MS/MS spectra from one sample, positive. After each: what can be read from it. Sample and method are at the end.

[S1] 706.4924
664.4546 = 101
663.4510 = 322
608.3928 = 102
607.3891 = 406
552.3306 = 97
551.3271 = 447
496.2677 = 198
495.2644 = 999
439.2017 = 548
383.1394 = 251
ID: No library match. Candidate ion formulas, none certain: C46H64N3O3+, score 0.25. RT 11.3 min.

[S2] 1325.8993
663.4506 = 343
608.3920 = 63
607.3885 = 418
552.3300 = 66
551.3267 = 498
496.2674 = 123
495.2639 = 999
439.2014 = 494
383.1391 = 218 (C22H24O4P+)
327.0766 = 69 (C18H16O4P+)
ID: Likely Tris(2,4-di-tert-butylphenyl)phosphate, CC(C)(C)c1ccc(OP(=O)(Oc2ccc(C(C)(C)C)cc2C(C)(C)C)Oc2ccc(C(C)(C)C)cc2C(C)(C)C)c(C(C)(C)C)c1 (C42H63O4P, [2M+H]+). Likely class: Organic phosphoric acids and derivatives. This ion alone may not settle the call. Estimated probability 0.75. RT 11.3 min.

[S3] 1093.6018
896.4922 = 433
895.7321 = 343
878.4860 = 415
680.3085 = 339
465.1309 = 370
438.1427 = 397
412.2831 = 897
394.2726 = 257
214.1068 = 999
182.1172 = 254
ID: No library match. No formula scored well. RT 11.2 min.

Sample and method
Organism or sample type: Alternaria
Acquired on: Q Exactive
Extract: ethyl acetate
Material: fungal culture extract
Time: 3 weeks
Method: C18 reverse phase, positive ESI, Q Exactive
Study: Chemical and Genetic Fungal Diversity
Accession: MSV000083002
